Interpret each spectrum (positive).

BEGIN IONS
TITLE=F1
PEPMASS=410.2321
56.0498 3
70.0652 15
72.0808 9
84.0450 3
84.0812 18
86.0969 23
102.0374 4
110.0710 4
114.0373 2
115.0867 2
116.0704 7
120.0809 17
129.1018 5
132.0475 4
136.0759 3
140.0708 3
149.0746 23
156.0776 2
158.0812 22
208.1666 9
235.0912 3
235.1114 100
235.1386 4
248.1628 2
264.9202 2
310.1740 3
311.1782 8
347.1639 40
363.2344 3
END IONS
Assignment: Small ions: 158.0812 C7H12NO3+, 120.0809 C8H10N+, 116.0704 C5H10NO2+, 86.0969 C5H12N+, 84.0812 C5H10N+, 72.0808 C4H10N+, 70.0652 C4H8N+. Possible markers: 120.0809 (phenylalanine immonium), 86.0969 (leucine or isoleucine immonium), 84.0812 (lysine or pipecolate immonium). No formula scored well. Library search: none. tR 6.7 min. Energy setting: 30.

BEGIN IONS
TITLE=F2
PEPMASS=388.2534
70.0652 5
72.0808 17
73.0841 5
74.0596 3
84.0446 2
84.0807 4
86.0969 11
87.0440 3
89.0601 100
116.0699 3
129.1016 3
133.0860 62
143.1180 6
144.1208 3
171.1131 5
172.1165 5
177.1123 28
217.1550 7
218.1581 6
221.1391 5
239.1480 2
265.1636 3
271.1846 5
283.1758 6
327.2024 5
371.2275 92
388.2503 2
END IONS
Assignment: Likely Octaethylene glycol, OCCOCCOCCOCCOCCOCCOCCOCCO (C16H34O9, [M+NH4]+). Likely class: Organooxygen compounds. Confidence 0.89. tR 6.8 min. Energy setting: 30.
Peak formulas, by exact mass: 388.2503: C16H38NO9+ precursor | 371.2275: C16H35O9+ | 327.2024: C14H31O8+ from *OCCOCCOCCOCCOCCOCCOCCO | 283.1758: C12H27O7+ from *OCCOCCOCCOCCOCCOCCO | 177.1123: C8H17O4+ from *CCOCCOCCOCCO | 133.0860: C6H13O3+ from *CCOCCOCCO | 89.0601: C4H9O2+ from *CCOCCO
Ranked candidates for C16H34O9 [M+NH4]+: Octaethylene glycol, OCCOCCOCCOCCOCCOCCOCCOCCO (0.89) | other (0.11)

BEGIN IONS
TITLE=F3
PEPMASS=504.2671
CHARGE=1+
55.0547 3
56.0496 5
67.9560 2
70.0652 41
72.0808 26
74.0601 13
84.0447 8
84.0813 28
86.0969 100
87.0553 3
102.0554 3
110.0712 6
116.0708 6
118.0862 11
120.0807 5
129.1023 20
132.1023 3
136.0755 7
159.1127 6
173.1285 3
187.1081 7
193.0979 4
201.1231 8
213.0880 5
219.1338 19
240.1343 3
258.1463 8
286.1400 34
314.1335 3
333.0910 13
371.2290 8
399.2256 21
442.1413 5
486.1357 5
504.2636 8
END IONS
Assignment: Small ions: 159.1127 C7H15N2O2+, 136.0755 C8H10NO+, 129.1023 C6H13N2O+, 118.0862 C5H12NO2+, 116.0708 C5H10NO2+, 110.0712 C5H8N3+, 86.0969 C5H12N+, 84.0813 C5H10N+, 84.0447 C4H6NO+, 74.0601 C3H8NO+, 72.0808 C4H10N+, 70.0652 C4H8N+. Possible markers: 86.0969 (leucine or isoleucine immonium), 84.0813 (lysine or pipecolate immonium), 70.0652 (proline immonium). Ranked ion formulas (unconfirmed): C21H38N5O9+ (100% of fragment height). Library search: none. tR 6.8 min. Energy setting: 30.

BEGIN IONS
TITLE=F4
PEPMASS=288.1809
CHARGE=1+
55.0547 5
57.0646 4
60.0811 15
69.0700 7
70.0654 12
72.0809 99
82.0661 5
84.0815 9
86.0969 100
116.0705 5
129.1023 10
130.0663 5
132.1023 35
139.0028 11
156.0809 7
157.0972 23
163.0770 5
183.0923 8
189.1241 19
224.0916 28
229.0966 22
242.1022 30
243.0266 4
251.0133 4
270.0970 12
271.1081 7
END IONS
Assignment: Tentative composition C14H26NO5+. Likely class: Carboxylic acids and derivatives. Confidence 0.52. tR 6.8 min. Energy setting: 30.
Peak formulas, by exact mass: 156.0809: C11H10N+ | 132.1023: C6H14NO2+ | 116.0705: C5H10NO2+ | 86.0969: C5H12N+ | 84.0815: C5H10N+ | 82.0661: C5H8N+ | 72.0809: C4H10N+ | 70.0654: C4H8N+ | 69.0700: C5H9+ | 60.0811: C3H10N+ | 55.0547: C4H7+

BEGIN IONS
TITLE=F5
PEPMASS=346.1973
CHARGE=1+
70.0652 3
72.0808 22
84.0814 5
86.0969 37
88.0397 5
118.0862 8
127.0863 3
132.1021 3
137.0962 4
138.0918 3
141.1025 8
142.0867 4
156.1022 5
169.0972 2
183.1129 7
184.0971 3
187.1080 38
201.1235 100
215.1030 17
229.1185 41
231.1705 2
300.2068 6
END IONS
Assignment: Tentatively Asp-Leu-Val, CC(C)CC(NC(=O)C(N)CC(=O)O)C(=O)NC(C(=O)O)C(C)C or a related isomer (C15H27N3O6, [M+H]+). Confidence 0.52. tR 6.8 min. Energy setting: 30.
Peak formulas, by exact mass: 229.1185: C10H17N2O4+ | 215.1030: C9H15N2O4+ | 201.1235: C9H17N2O3+ | 187.1080: C8H15N2O3+ | 183.1129: C9H15N2O2+ | 156.1022: C8H14NO2+ | 141.1025: C7H13N2O+ | 118.0862: C5H12NO2+ | 88.0397: C3H6NO2+ | 86.0969: C5H12N+ | 84.0814: C5H10N+ | 72.0808: C4H10N+
Ranked candidates for C15H27N3O6 [M+H]+: Asp-Leu-Val, CC(C)CC(NC(=O)C(N)CC(=O)O)C(=O)NC(C(=O)O)C(C)C (0.08) | Asp-Ile-Val, CCC(C)C(NC(=O)C(N)CC(=O)O)C(=O)NC(C(=O)O)C(C)C (0.07) | other (0.85)

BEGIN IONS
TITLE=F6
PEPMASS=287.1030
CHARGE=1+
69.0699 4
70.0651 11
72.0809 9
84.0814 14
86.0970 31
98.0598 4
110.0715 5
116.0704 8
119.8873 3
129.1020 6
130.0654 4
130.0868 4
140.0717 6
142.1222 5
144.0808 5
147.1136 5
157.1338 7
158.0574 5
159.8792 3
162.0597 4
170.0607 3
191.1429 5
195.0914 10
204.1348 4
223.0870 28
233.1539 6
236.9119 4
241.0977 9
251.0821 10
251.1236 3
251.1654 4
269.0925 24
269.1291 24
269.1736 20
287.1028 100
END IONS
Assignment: Mass differences fit H2O to 269.0925, 2 H2O to 251.0821, CH2O2 to 241.0977, CH2O2 + H2O to 223.0870. Small ions: 144.0808 C10H10N+, 130.0868 C6H12NO2+, 130.0654 C9H8N+, 129.1020 C6H13N2O+, 116.0704 C5H10NO2+, 110.0715 C5H8N3+, 98.0598 C5H8NO+, 86.0970 C5H12N+, 84.0814 C5H10N+, 72.0809 C4H10N+, 70.0651 C4H8N+, 69.0699 C5H9+. Possible markers: 86.0970 (leucine or isoleucine immonium), 84.0814 (lysine or pipecolate immonium), 70.0651 (proline immonium). No formula scored well. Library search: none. tR 6.8 min. Energy setting: 30.

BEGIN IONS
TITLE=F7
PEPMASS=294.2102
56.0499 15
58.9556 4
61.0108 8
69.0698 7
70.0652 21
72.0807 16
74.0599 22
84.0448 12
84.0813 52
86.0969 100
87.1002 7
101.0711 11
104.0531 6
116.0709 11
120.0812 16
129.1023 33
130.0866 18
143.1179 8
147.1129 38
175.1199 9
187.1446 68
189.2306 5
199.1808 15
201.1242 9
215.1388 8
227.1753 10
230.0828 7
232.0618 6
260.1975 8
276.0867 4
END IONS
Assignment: Small ions: 86.0969 C5H12N+, 84.0813 C5H10N+, 84.0448 C4H6NO+, 74.0599 C3H8NO+, 72.0807 C4H10N+, 70.0652 C4H8N+, 69.0698 C5H9+, 56.0499 C3H6N+. Possible markers: 86.0969 (leucine or isoleucine immonium), 84.0813 (lysine or pipecolate immonium), 70.0652 (proline immonium). No formula scored well. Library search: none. tR 6.8 min. Energy setting: 30.

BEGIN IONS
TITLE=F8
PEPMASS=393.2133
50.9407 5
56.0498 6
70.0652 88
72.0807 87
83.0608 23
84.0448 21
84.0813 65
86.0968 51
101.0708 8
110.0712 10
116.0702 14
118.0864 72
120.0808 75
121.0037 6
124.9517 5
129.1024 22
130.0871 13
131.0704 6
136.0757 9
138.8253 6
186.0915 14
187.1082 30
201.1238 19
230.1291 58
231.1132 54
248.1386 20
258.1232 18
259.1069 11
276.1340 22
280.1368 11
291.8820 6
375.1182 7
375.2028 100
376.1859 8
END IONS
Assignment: [M+H]+ of C19H28N4O5; probably Gln-Phe-Val, CC(C)C(NC(=O)C(Cc1ccccc1)NC(=O)C(N)CCC(N)=O)C(=O)O or a near isomer. Likely class: Polypeptides. Confidence 0.72. tR 6.8 min. Energy setting: 30.
Peak formulas, by exact mass: 376.1859: C19H26N3O5+ | 375.2028: C19H27N4O4+ | 276.1340: C14H18N3O3+ | 258.1232: C14H16N3O2+ | 231.1132: C13H15N2O2+ | 230.1291: C13H16N3O+ | 201.1238: C9H17N2O3+ | 187.1082: C8H15N2O3+ | 186.0915: C12H12NO+ | 136.0757: C8H10NO+ | 131.0704: C6H11O3+ | 130.0871: C6H12NO2+ | 129.1024: C6H13N2O+ | 120.0808: C8H10N+ | 118.0864: C5H12NO2+ | 116.0702: C5H10NO2+ | 110.0712: C5H8N3+ | 101.0708: C4H9N2O+ | 86.0968: C5H12N+ | 84.0813: C5H10N+ | 84.0448: C4H6NO+ | 83.0608: C4H7N2+ | 72.0807: C4H10N+ | 70.0652: C4H8N+ | 56.0498: C3H6N+
Ranked candidates for C19H28N4O5 [M+H]+: Gln-Phe-Val, CC(C)C(NC(=O)C(Cc1ccccc1)NC(=O)C(N)CCC(N)=O)C(=O)O (0.72) | other (0.28)

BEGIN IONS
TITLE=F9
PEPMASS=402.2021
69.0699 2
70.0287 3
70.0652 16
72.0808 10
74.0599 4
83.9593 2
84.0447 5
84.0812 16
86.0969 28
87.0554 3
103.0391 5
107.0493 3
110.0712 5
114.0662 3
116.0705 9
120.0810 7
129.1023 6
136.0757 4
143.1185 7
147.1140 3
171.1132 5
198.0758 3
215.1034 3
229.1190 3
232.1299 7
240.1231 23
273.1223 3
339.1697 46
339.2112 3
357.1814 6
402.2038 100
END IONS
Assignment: Mass differences fit CH3NO to 357.1814. Ranked ion formulas (unconfirmed): C21H28N3O5+ (97% of fragment height). If right, neutral C21H27N3O5, [M+H]+. If C21H28N3O5+: peaks explained: 357.1814 C20H25N2O4+, 339.1697 C20H23N2O3+, 240.1231 C12H18NO4+, 232.1299 C9H18N3O4+, 229.1190 C10H17N2O4+, 215.1034 C9H15N2O4+, 198.0758 C9H12NO4+, 171.1132 C8H15N2O2+, 143.1185 C7H15N2O+, 136.0757 C8H10NO+, 129.1023 C6H13N2O+, 120.0810 C8H10N+, 116.0705 C5H10NO2+, 114.0662 C4H8N3O+, 110.0712 C5H8N3+, 107.0493 C7H7O+, 103.0391 C4H7O3+, 87.0554 C3H7N2O+, 86.0969 C5H12N+, 84.0812 C5H10N+, 84.0447 C4H6NO+, 74.0599 C3H8NO+, 72.0808 C4H10N+, 70.0652 C4H8N+, 70.0287 C3H4NO+, 69.0699 C5H9+. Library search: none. tR 6.8 min. Energy setting: 30.

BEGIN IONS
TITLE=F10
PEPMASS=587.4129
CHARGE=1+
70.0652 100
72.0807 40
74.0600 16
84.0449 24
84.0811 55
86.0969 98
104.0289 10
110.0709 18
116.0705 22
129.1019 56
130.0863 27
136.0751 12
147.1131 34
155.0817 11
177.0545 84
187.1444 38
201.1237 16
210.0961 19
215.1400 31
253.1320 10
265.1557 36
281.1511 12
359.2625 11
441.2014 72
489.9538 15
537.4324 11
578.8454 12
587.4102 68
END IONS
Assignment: Ion C28H55N6O7+, likely [M+H]+ of C28H54N6O7; structure open. Likely class: Carboxylic acids and derivatives. A better scan would help confirm this. Confidence 0.90. The spectrum may be mixed. tR 6.9 min. Energy setting: 30.
Peak formulas, by exact mass: 587.4102: C28H55N6O7+ precursor | 281.1511: C15H17N6+ | 265.1557: C14H21N2O3+ | 215.1400: C10H19N2O3+ | 201.1237: C9H17N2O3+ | 187.1444: C9H19N2O2+ | 177.0545: C10H9O3+ | 155.0817: C7H11N2O2+ | 147.1131: C6H15N2O2+ | 136.0751: C8H10NO+ | 130.0863: C6H12NO2+ | 129.1019: C6H13N2O+ | 116.0705: C5H10NO2+ | 110.0709: C5H8N3+ | 86.0969: C5H12N+ | 84.0811: C5H10N+ | 84.0449: C4H6NO+ | 74.0600: C3H8NO+ | 72.0807: C4H10N+ | 70.0652: C4H8N+

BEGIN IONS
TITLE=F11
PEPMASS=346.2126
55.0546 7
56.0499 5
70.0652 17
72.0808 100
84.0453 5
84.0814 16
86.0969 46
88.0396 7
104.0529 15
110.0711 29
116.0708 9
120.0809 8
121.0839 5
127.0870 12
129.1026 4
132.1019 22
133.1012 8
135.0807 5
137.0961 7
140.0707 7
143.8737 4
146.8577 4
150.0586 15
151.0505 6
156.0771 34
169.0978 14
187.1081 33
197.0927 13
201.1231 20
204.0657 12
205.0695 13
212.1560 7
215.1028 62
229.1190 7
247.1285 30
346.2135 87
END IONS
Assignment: Small ions: 169.0978 C8H13N2O2+, 156.0771 C6H10N3O2+, 140.0707 C7H10NO2+, 137.0961 C9H13O+, 135.0807 C9H11O+, 133.1012 C10H13+, 132.1019 C6H14NO2+, 127.0870 C6H11N2O+, 120.0809 C8H10N+, 116.0708 C5H10NO2+, 110.0711 C5H8N3+, 88.0396 C3H6NO2+, 86.0969 C5H12N+, 72.0808 C4H10N+, 70.0652 C4H8N+, 56.0499 C3H6N+, 55.0546 C4H7+. Possible markers: 110.0711 (histidine immonium), 86.0969 (leucine or isoleucine immonium), 70.0652 (proline immonium). No formula scored well. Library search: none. The spectrum may be mixed. tR 6.9 min. Energy setting: 30.

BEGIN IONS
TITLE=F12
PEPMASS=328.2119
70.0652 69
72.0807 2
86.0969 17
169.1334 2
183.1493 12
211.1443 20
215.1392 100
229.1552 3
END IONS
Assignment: Small ions: 86.0969 C5H12N+, 70.0652 C4H8N+. Possible markers: 86.0969 (leucine or isoleucine immonium), 70.0652 (proline immonium). No formula scored well. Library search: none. The spectrum may be mixed. tR 6.9 min. Energy setting: 30.

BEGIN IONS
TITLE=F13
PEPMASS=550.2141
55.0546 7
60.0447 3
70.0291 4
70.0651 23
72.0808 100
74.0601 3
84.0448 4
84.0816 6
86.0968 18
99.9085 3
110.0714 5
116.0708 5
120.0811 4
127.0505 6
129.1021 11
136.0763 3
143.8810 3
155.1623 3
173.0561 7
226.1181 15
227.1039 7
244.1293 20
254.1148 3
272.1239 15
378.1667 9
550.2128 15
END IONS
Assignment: Small ions: 173.0561 C6H9N2O4+, 129.1021 C6H13N2O+, 127.0505 C5H7N2O2+, 116.0708 C5H10NO2+, 110.0714 C5H8N3+, 86.0968 C5H12N+, 72.0808 C4H10N+, 70.0651 C4H8N+, 55.0546 C4H7+. Possible markers: 86.0968 (leucine or isoleucine immonium), 70.0651 (proline immonium). No formula scored well. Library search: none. tR 7.0 min. Energy setting: 30.

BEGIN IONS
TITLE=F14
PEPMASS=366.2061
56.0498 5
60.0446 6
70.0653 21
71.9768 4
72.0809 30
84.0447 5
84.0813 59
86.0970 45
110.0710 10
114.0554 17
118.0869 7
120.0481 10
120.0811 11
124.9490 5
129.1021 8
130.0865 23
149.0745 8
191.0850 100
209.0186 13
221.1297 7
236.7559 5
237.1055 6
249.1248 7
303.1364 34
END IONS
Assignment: Small ions: 130.0865 C6H12NO2+, 129.1021 C6H13N2O+, 120.0811 C8H10N+, 114.0554 C5H8NO2+, 110.0710 C5H8N3+, 86.0970 C5H12N+, 84.0813 C5H10N+, 84.0447 C4H6NO+, 72.0809 C4H10N+, 70.0653 C4H8N+, 60.0446 C2H6NO+. Possible markers: 86.0970 (leucine or isoleucine immonium), 84.0813 (lysine or pipecolate immonium), 70.0653 (proline immonium). Ranked ion formulas (unconfirmed): C15H32N3O5S+ (79% of fragment height). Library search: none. tR 7.0 min. Energy setting: 30.

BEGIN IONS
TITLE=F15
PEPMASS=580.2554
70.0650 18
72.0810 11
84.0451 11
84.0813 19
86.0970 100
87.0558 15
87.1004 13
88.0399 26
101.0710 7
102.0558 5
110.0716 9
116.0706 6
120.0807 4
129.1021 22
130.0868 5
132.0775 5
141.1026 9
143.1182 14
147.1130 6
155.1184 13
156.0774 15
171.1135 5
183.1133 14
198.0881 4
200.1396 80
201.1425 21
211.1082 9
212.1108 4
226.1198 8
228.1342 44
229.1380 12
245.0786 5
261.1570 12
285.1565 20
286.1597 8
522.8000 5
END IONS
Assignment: Small ions: 171.1135 C8H15N2O2+, 156.0774 C6H10N3O2+, 155.1184 C8H15N2O+, 147.1130 C6H15N2O2+, 143.1182 C7H15N2O+, 141.1026 C7H13N2O+, 130.0868 C6H12NO2+, 129.1021 C6H13N2O+, 116.0706 C5H10NO2+, 110.0716 C5H8N3+, 101.0710 C4H9N2O+, 87.0558 C3H7N2O+, 86.0970 C5H12N+, 84.0813 C5H10N+, 72.0810 C4H10N+, 70.0650 C4H8N+. Possible markers: 86.0970 (leucine or isoleucine immonium), 84.0813 (lysine or pipecolate immonium), 70.0650 (proline immonium). Ranked ion formulas (unconfirmed): C33H34N5O5+ (78% of fragment height). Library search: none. The spectrum may be mixed. tR 7.0 min. Energy setting: 30.

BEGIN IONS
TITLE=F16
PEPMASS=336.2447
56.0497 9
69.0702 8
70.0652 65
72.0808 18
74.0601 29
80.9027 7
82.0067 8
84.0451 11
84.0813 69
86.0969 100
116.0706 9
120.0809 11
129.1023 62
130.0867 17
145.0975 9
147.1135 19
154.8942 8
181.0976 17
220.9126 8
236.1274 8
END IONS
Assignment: Small ions: 145.0975 C6H13N2O2+, 130.0867 C6H12NO2+, 129.1023 C6H13N2O+, 120.0809 C8H10N+, 116.0706 C5H10NO2+, 86.0969 C5H12N+, 84.0813 C5H10N+, 74.0601 C3H8NO+, 72.0808 C4H10N+, 70.0652 C4H8N+, 69.0702 C5H9+, 56.0497 C3H6N+. Possible markers: 86.0969 (leucine or isoleucine immonium), 84.0813 (lysine or pipecolate immonium), 70.0652 (proline immonium). No formula scored well. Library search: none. tR 7.1 min. Energy setting: 30.

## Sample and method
Instrument: Thermo Q Exactive Orbitrap
Preparation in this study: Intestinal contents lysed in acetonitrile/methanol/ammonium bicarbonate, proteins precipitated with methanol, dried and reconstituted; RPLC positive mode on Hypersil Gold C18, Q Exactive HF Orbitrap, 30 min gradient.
Run type: pooled QC
This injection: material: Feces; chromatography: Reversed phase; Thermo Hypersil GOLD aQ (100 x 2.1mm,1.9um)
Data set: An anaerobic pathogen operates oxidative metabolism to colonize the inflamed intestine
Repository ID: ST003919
